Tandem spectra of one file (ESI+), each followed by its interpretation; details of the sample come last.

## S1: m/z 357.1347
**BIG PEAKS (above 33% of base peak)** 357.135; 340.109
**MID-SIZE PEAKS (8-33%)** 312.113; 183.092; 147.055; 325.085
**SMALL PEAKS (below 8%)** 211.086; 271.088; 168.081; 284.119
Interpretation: Tentatively CC12NC(=O)C(Cc3c1[nH]c1ccccc31)n1c2nc2ccccc2c1=O (C21H16N4O2, [M+H]+). Confidence 0.58. Retention 16.7 min.
Ranked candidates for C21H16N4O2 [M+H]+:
- CC12NC(=O)C(Cc3c1[nH]c1ccccc31)n1c2nc2ccccc2c1=O: 0.58
- something else: 0.42
Annotated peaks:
- 147.055 C8H7N2O+
- 168.081 C12H10N+ (C9H7N3O2 lost)
- 183.092 C12H11N2+ (C9H6N2O2 lost)
- 211.086 C13H11N2O+ (C8H6N2O lost)
- 271.088 C18H11N2O+ (C3H6N2O lost)
- 284.119 C19H14N3+ (C2H3NO2 lost)
- 312.113 C20H14N3O+ (CH3NO lost)
- 325.085 C20H11N3O2+•
- 340.109 C21H14N3O2+ (NH3 lost)
- 357.135 C21H17N4O2+ precursor

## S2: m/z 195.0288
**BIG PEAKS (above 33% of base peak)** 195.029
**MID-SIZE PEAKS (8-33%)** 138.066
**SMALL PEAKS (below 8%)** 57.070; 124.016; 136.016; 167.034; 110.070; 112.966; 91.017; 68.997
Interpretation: Ion formula probably C9H7O5+. Retention 16.9 min.

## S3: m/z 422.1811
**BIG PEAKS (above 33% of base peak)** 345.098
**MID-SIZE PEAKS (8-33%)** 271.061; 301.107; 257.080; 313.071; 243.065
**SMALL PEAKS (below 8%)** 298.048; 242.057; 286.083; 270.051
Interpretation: Ion formula probably C21H28NO8+. Confidence 0.72. Retention 16.7 min.
Annotated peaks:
- 243.065 C14H11O4+ (C7H17NO4 lost)
- 257.080 C15H13O4+ (C6H15NO4 lost)
- 301.107 C17H17O5+ (C4H11NO3 lost)
- 345.098 C18H17O7+ (C3H11NO lost)

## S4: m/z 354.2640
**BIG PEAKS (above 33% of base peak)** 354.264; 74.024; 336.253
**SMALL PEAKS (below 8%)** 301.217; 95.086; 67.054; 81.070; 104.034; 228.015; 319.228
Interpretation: C20H36NO4+; most likely C20H35NO4 as [M+H]+. No structure assigned. Confidence 0.70. Retention 16.4 min.
Ranked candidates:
- 2-amino-5-hydroxy-3-oxoicosa-6,12-dienoic acid, CCCCCCCC=CCCCCC=CC(O)CC(=O)C(N)C(=O)O as [M+H]+: 0.11
- sphingofungin B2, CCCCCCCC=CCCCCC=CC(O)C(O)C(O)C(N)C(=O)O as [M+H-H2O]+: 0.08
- CCCCCCCCCC=CC=CC=CCC(O)C(O)C(N)C(=O)O as [M+H]+ (in silico): 0.03
- something else: 0.78
Annotated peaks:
- 67.054 C5H7+
- 74.024 C2H4NO2+
- 81.070 C6H9+
- 95.086 C7H11+
- 104.034 C3H6NO3+
- 301.217 C20H29O2+ (2 H2O + NH3 lost)
- 319.228 C20H31O3+ (H2O + NH3 lost)
- 354.264 C20H36NO4+ precursor

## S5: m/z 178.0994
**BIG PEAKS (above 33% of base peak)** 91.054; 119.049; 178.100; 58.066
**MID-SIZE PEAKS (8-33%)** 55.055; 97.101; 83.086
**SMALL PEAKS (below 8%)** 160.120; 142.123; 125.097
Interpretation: Ion formula probably C8H17ClNO+. This spectrum alone may not be enough to confirm it. Confidence 0.66. Retention 16.1 min.
Ranked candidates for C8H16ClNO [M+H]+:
- 8-chlorooctanamide, NC(=O)CCCCCCCCl: 0.33
- something else: 0.67
Annotated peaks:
- 55.055 C4H7+ (C4H10ClNO lost)
- 58.066 C3H8N+ (C5H9ClO lost)
- 83.086 C6H11+ (C2H6ClNO lost)
- 97.101 C7H13+ (CH4ClNO lost)
- 142.123 C8H16NO+ (HCl lost)
- 178.100 C8H17ClNO+ precursor

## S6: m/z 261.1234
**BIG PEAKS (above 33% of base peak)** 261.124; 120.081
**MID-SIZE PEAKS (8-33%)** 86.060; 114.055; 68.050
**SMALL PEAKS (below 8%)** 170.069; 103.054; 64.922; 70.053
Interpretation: Likely cyclo(Phe-4-Hyp), O=C1C(Cc2ccccc2)N=C(O)C2CC(O)CN12 (C14H16N2O3, [M+H]+). Confidence 0.72. Retention 8.7 min.
Ranked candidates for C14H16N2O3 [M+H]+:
- cyclo(Phe-4-Hyp), O=C1C(Cc2ccccc2)N=C(O)C2CC(O)CN12: 0.72
- cyclo(-L-Phe-D-6-Hyp), O=C1C(Cc2ccccc2)N=C(O)C2(O)CCCN12: 0.10
- something else: 0.18
Annotated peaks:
- 68.050 C4H6N+ (C10H11NO3 lost)
- 86.060 C4H8NO+ (C10H9NO2 lost)
- 114.055 C5H8NO2+ (C9H9NO lost)
- 120.081 C8H10N+ phenylalanine immonium
- 261.124 C14H17N2O3+ precursor

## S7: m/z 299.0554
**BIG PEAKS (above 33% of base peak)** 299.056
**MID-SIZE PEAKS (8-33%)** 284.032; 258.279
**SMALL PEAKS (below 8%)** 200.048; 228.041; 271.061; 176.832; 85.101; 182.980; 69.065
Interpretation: C16H11O6+; most likely C16H10O6 as [M+H]+. No structure assigned. Confidence 0.85. Retention 16.7 min.
Ranked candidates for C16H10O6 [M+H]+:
- 3'-Methoxycoumestrol, COc1cc2c(cc1O)oc1c3ccc(O)cc3oc(=O)c21: 0.20
- Isotrifoliol, COc1cc(O)cc2oc(=O)c3c4ccc(O)cc4oc3c12: 0.08
- 2,7-dihydroxy-3-methoxy-[1]benzofuro[2,3-b]chromen-11-one, COc1cc2oc3oc4c(O)cccc4c3c(=O)c2cc1O: 0.05
- something else: 0.67
Annotated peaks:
- 228.041 C13H8O4+•
- 271.061 C15H11O5+ (CO lost)
- 284.032 C15H8O6+•
- 299.056 C16H11O6+ precursor

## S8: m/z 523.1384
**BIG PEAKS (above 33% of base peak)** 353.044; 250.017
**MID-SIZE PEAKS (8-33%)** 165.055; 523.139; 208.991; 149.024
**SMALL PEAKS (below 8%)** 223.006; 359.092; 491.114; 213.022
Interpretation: Candidate ion formulas, none certain: C17H28N2NaO15+, score 0.13. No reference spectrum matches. Retention 15.5 min.

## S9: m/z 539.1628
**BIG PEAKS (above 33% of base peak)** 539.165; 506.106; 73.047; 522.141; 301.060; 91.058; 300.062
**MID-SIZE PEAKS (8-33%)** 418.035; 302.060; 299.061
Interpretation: Formula: undetermined. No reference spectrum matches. Retention 20.9 min.

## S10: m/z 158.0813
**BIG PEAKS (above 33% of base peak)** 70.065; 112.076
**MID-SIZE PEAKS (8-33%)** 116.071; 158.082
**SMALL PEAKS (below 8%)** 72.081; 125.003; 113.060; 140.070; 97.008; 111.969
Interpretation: Likely N-acetylproline, CC(=O)N1CCCC1C(=O)O (C7H11NO3, [M+H]+). Confidence 0.78. Retention 5.2 min.
Ranked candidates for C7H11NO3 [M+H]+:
- N-acetylproline, CC(=O)N1CCCC1C(=O)O: 0.78
- 2-acetamidopent-4-enoic acid, C=CCC(NC(C)=O)C(=O)O: 0.03
- something else: 0.19
Annotated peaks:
- 70.065 C4H8N+ pyrrolinium (proline/pyrrolidine immonium)
- 72.081 C4H10N+ (C3H2O3 lost)
- 112.076 C6H10NO+ (CH2O2 lost)
- 116.071 C5H10NO2+ (C2H2O lost)
- 158.082 C7H12NO3+ precursor

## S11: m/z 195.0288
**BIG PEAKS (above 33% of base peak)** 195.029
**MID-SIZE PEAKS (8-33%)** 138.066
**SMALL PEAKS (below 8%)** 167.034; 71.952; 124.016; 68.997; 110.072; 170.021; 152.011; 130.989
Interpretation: Ion formula probably C9H7O5+. Confidence 0.84. Retention 15.7 min.
Annotated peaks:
- 68.997 C3HO2+ (C6H6O3 lost)
- 124.016 C6H4O3+•
- 152.011 C7H4O4+•
- 167.034 C8H7O4+ (CO lost)
- 170.021 C7H6O5+•
- 195.029 C9H7O5+ precursor

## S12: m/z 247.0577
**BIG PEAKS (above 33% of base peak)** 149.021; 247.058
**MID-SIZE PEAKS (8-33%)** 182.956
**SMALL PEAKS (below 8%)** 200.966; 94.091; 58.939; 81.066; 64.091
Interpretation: Ion formula probably C11H12NaO5+. Confidence 0.74. Retention 5.9 min.
Annotated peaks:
- 149.021 C6H6NaO3+ (C5H6O2 lost)
- 247.058 C11H12NaO5+ precursor

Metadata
Species: Camellia sinensis
Mass spectrometer: Thermo Q-Exactive Focus
Material: dark tea leaves
Title: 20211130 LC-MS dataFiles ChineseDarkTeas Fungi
